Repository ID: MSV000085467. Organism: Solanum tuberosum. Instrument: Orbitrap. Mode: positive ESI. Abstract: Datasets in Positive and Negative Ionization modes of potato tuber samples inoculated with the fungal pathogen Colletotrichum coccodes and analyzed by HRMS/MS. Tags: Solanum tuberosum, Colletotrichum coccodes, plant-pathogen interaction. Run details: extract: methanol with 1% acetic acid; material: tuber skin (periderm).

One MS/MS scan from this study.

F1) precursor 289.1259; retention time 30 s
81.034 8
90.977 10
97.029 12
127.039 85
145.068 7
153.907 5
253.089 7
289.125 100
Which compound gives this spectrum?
By mass alone: 97.029 C5H5O2+, 81.034 C5H5O+. Ranked ion formulas (unconfirmed): C11H22NaO7+ (59% of fragment height). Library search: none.
